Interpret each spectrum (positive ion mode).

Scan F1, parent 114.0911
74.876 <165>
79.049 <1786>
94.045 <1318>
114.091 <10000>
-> Ion formula probably C6H12NO+. Retention time: 1.4 min.

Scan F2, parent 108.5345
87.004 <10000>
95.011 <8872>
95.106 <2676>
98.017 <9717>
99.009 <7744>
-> Reads as inorganic or metal-containing ion. A better scan would help confirm this. Estimated probability 0.68. Retention time: 1.6 min.

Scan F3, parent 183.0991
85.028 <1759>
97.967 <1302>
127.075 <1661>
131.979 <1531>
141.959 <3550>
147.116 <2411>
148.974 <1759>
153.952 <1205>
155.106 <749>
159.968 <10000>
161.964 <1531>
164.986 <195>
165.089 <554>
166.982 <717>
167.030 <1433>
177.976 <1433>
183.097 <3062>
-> Reads as inorganic or metal-containing ion. A better scan would help confirm this. Estimated probability 0.78. Retention time: 1.6 min.

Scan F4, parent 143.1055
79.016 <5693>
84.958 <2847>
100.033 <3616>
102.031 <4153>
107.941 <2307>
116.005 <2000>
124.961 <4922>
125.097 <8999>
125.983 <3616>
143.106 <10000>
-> Composition C8H15O2+; not identified further. A better scan would help confirm this. Some main peaks are unassigned, so the spectrum may be mixed. Retention time: 1.7 min.

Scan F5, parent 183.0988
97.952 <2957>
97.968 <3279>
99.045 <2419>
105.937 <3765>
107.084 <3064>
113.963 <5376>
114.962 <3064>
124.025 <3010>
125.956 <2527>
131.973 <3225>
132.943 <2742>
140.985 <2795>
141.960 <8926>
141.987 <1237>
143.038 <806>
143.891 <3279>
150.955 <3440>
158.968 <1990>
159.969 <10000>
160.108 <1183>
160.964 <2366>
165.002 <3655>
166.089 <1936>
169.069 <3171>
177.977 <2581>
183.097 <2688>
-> Reads as inorganic or metal-containing ion. A better scan would help confirm this. Estimated probability 0.78. Retention time: 1.7 min.

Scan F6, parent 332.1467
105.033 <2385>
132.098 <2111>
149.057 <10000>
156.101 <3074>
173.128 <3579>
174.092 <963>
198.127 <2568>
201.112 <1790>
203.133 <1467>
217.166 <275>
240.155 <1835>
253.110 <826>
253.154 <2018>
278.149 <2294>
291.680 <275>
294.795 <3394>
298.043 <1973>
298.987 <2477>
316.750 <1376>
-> Ion formula probably C18H22NO5+. A better scan would help confirm this. Some main peaks are unassigned, so the spectrum may be mixed. Retention time: 1.9 min.

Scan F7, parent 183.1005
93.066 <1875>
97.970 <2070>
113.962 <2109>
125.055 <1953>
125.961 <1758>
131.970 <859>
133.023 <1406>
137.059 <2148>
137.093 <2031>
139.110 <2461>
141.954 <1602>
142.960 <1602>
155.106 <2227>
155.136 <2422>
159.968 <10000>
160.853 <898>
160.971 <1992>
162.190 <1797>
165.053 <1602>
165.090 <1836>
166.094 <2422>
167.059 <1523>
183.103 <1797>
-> Composition C10H15O3+; not identified further. A better scan would help confirm this. Some main peaks are unassigned, so the spectrum may be mixed. Retention time: 2.0 min.

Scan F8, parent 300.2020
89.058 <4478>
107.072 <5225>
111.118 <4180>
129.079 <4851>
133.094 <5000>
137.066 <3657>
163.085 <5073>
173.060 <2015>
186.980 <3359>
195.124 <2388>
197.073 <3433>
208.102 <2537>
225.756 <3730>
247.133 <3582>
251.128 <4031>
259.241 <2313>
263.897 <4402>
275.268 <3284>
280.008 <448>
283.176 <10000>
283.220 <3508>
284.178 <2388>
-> Composition C12H30NO7+; not identified further. A better scan would help confirm this. Retention time: 2.0 min.

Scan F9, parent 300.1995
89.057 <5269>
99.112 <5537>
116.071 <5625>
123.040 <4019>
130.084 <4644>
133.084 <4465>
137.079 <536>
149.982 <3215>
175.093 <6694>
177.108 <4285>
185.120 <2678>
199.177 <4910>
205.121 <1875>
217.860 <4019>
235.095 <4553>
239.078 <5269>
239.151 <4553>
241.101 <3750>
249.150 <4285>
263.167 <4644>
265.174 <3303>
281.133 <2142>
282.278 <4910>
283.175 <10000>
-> Composition C12H30NO7+; not identified further. A better scan would help confirm this. Some main peaks are unassigned, so the spectrum may be mixed. Retention time: 2.0 min.

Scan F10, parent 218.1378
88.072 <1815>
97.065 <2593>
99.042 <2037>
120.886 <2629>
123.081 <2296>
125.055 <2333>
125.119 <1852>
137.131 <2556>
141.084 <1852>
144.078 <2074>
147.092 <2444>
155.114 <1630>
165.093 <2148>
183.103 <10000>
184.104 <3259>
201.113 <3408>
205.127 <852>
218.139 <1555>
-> Ion formula probably C10H20NO4+. Retention time: 2.1 min.

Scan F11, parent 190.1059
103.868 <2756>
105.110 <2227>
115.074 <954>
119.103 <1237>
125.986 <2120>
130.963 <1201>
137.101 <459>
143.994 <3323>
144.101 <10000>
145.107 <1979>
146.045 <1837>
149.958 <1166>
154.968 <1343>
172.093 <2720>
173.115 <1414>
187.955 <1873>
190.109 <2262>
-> Composition C8H16NO4+; not identified further. A better scan would help confirm this. Some main peaks are unassigned, so the spectrum may be mixed. Retention time: 2.1 min.

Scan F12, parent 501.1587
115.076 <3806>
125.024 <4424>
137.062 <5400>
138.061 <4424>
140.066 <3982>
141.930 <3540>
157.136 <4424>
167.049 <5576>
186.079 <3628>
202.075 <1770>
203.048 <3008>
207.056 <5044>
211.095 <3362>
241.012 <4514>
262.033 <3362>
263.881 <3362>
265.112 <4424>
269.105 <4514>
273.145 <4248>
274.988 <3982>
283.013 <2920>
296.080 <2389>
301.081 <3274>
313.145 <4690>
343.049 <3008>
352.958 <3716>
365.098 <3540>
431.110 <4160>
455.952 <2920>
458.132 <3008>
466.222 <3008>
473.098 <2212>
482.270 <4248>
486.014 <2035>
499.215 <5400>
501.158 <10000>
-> Ion formula probably C20H30NaO13+. Another ion of the same compound would help confirm this. Some main peaks are unassigned, so the spectrum may be mixed. Retention time: 2.1 min.

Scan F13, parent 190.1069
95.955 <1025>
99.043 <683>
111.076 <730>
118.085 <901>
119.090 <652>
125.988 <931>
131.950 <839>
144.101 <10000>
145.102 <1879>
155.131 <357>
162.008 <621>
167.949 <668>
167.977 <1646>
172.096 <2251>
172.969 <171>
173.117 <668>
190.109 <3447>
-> Composition C8H16NO4+; not identified further. Likely class: Carboxylic acids and derivatives. A better scan would help confirm this. Estimated probability 0.98. Retention time: 2.1 min.
Annotated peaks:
99.043 C5H7O2+ loss of C3H9NO2
118.085 C5H12NO2+ loss of C3H4O2
144.101 C7H14NO2+ loss of CH2O2
172.096 C8H14NO3+ loss of H2O
190.109 precursor

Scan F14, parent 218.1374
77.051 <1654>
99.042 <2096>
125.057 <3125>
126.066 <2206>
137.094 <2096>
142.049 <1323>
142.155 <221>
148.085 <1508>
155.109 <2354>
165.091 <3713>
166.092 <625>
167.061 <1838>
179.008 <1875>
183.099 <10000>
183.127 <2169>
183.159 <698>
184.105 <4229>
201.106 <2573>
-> Composition C10H20NO4+; not identified further. A better scan would help confirm this. Some main peaks are unassigned, so the spectrum may be mixed. Retention time: 2.1 min.

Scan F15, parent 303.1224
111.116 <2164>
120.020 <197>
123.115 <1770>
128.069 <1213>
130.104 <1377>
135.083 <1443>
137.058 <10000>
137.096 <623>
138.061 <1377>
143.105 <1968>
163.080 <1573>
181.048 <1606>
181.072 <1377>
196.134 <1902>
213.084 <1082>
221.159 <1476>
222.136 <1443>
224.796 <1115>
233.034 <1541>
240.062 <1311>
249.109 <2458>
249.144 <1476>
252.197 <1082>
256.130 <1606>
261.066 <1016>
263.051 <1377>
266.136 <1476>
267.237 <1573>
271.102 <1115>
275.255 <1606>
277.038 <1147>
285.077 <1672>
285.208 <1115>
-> Ion formula probably C17H19O5+. Some main peaks are unassigned, so the spectrum may be mixed. Retention time: 2.1 min.

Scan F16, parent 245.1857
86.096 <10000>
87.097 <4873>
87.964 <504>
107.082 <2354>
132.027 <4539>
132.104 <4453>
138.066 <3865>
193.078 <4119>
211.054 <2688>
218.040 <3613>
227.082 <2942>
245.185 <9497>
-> Likely formula C12H24N2O3 ([M+H]+, ion C12H25N2O3+). Retention time: 2.1 min.

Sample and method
Species: Homo sapiens
Instrument: maXis
Run details: time: week 8; treatment: personal products resumed; material: skin swab, Face; clinical group: healthy; method: C18 positive ESI, maXis Q-TOF
Study: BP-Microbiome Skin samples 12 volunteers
